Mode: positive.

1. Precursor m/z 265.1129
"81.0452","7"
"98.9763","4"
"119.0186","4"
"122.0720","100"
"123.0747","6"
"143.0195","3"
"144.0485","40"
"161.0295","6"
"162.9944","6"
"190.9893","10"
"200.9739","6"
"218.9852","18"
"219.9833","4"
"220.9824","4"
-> Low-mass fragments fit 81.0452 C4H5N2+. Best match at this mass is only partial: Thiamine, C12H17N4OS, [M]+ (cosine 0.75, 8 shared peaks). Eluted at 19 s.

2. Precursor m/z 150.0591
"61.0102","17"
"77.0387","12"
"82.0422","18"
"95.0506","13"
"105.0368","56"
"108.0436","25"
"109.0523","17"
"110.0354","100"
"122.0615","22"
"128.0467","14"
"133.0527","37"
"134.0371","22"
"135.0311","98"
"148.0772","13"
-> Precursor loses CH3NO to 105.0368. Ion formula probably C5H12NO2S+. This spectrum alone may not be enough to confirm it. Some main peaks are unassigned, so the spectrum may be mixed. Eluted at 23 s.

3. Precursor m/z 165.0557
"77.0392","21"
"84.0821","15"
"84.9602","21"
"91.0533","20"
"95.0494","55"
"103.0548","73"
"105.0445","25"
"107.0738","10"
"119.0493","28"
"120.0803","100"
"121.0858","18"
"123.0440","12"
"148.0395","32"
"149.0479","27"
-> Precursor loses C2H2O to 123.0440, CH2O2 to 119.0493. Low-mass fragments fit 103.0548 C8H7+, 77.0392 C6H5+. Eluted at 25 s.

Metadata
Organism: Homo sapiens
MS platform: impact
Study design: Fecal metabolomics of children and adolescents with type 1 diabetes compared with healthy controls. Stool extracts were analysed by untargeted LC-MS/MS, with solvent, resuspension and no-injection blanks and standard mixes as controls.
Sample: extract: methanol-water (1:1); material: feces; method: C18 reverse phase, positive ESI, Bruker Maxis Impact; clinical group: healthy
Project: SEED Grants - - Fecal
Tags: GNPS, SEED Grants, Metabolomics, Fecal
Accession: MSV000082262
